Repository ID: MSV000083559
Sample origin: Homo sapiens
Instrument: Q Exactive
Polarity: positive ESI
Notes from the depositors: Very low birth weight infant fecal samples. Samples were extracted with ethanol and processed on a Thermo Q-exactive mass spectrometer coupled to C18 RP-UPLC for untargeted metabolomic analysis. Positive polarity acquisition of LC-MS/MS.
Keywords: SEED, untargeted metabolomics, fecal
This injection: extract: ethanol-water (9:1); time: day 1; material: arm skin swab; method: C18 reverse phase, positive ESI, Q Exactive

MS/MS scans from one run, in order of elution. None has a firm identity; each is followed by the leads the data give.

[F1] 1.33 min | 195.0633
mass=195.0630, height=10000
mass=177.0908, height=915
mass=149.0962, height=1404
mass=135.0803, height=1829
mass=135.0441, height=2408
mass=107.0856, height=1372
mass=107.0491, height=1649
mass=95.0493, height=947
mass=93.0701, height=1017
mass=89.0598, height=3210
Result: Best ion formula, uncertain: C8H12NaO4+. A better scan would help confirm this.
Annotated peaks: 89.0598 C4H9O2+; 93.0701 C7H9+; 95.0493 C6H7O+; 107.0491 C7H7O+ loss of CH5NaO3; 135.0441 C8H7O2+ loss of H5NaO2; 195.0630 C8H12NaO4+ precursor

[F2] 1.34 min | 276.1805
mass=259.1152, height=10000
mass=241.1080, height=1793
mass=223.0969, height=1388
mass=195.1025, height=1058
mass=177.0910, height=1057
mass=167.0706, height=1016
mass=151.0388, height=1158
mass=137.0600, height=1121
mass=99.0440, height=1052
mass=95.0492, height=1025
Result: Best ion formula, uncertain: C13H26NO5+. This ion alone may not settle the call. Some main peaks are unassigned, so the spectrum may be mixed.

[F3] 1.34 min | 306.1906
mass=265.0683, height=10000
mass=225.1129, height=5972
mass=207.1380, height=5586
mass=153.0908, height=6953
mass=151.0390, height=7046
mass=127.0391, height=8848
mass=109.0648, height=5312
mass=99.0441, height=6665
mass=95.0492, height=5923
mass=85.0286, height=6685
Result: Likely formula C14H24O6 ([M+NH4]+, ion C14H28NO6+). A better scan would help confirm this.
Annotated peaks: 85.0286 C4H5O2+; 95.0492 C6H7O+; 99.0441 C5H7O2+; 109.0648 C7H9O+; 127.0391 C6H7O3+; 151.0390 C8H7O3+; 153.0908 C9H13O2+; 207.1380 C13H19O2+ loss of CH9NO4; 225.1129 C12H17O4+ loss of C2H11NO2

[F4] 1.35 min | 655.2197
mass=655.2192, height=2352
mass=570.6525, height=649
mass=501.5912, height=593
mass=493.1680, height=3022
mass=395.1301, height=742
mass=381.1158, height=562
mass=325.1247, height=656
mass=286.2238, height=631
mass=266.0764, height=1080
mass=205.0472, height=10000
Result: Likely formula C28H40O16 ([M+Na]+, ion C28H40NaO16+).
Annotated peaks: 205.0472 C9H10NaO4+; 266.0764 C11H15NaO6+•; 395.1301 C17H24NaO9+; 493.1680 C22H30NaO11+; 655.2192 C28H40NaO16+ precursor

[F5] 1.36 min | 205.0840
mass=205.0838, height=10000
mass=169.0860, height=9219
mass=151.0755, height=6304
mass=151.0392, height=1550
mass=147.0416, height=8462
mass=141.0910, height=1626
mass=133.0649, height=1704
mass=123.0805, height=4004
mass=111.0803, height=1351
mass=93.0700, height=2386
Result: Likely formula C10H14O3 ([M+Na]+, ion C10H14NaO3+). A better scan would help confirm this.
Annotated peaks: 93.0700 C7H9+; 111.0803 C7H11O+ loss of C3H3NaO2; 133.0649 C9H9O+ loss of CH5NaO2; 141.0910 C8H13O2+ loss of C2HNaO; 147.0416 C7H8NaO2+ loss of C3H6O; 151.0755 C9H11O2+ loss of CH3NaO; 169.0860 C9H13O3+ loss of CHNa; 205.0838 C10H14NaO3+ precursor

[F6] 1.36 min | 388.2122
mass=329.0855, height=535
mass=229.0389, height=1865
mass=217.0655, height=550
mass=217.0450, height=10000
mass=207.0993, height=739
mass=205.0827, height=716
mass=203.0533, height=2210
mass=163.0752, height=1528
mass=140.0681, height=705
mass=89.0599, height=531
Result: Best ion formula, uncertain: C22H30NO5+. A better scan would help confirm this.

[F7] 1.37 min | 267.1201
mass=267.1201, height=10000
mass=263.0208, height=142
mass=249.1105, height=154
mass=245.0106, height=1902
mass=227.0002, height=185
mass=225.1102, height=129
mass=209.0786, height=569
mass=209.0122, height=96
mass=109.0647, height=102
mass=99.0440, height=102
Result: The ion is C12H20NaO5+. A better scan would help confirm this.

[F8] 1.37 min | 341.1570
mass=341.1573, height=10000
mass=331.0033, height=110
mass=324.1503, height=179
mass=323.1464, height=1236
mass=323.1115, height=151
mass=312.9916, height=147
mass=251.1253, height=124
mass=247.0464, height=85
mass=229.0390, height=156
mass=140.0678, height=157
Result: Precursor loses H2O to 323.1464. Ranked ion formulas (unconfirmed): C15H26NaO7+ 0.25; C12H25N2O9+ 0.13.

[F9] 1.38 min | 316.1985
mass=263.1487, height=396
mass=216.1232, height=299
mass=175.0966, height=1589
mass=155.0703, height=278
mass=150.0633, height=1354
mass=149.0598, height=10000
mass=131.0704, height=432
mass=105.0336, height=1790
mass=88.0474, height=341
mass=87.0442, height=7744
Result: Fragments with one fitting formula: 87.0442 C4H7O2+.

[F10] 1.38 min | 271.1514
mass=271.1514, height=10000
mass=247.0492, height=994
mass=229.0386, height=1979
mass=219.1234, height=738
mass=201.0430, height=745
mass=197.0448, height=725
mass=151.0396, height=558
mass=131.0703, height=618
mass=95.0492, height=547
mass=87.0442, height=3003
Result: Best ion formula, uncertain: C12H24NaO5+.

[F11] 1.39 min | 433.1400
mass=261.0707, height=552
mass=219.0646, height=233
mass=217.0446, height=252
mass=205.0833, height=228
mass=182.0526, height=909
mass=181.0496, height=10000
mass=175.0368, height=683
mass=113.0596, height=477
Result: Ranked ion formulas (unconfirmed): C15H26N2NaO11+ 0.12.

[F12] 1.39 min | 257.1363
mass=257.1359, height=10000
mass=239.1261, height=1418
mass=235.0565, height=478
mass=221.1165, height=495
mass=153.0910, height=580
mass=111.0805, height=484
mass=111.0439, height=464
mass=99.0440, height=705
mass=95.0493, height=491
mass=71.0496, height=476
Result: Precursor loses H2O to 239.1261, 2 H2O to 221.1165. Fragments with one fitting formula: 71.0496 C4H7O+.

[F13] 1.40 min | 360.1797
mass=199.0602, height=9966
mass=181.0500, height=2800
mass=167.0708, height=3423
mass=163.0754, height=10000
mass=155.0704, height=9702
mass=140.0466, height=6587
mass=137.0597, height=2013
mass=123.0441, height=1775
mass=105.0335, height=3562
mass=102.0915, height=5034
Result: Best ion formula, uncertain: C20H26NO5+.
Annotated peaks: 105.0335 C7H5O+; 123.0441 C7H7O2+; 137.0597 C8H9O2+; 140.0466 C7H8O3+•; 155.0704 C8H11O3+; 163.0754 C10H11O2+; 167.0708 C9H11O3+; 181.0500 C9H9O4+; 199.0602 C9H11O5+

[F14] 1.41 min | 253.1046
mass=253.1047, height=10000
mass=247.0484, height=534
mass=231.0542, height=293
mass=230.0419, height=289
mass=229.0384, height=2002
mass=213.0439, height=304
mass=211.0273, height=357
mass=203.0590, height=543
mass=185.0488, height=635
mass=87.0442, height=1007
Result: Likely formula C11H18O5 ([M+Na]+, ion C11H18NaO5+).

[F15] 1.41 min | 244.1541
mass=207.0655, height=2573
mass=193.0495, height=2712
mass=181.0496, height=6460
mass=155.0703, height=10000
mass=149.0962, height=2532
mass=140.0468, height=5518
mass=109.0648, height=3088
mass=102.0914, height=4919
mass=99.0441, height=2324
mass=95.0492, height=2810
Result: Best ion formula, uncertain: C12H22NO4+.
Annotated peaks: 95.0492 C6H7O+; 99.0441 C5H7O2+; 109.0648 C7H9O+; 140.0468 C7H8O3+•; 149.0962 C10H13O+ loss of C2H9NO3; 155.0703 C8H11O3+ loss of C4H11NO
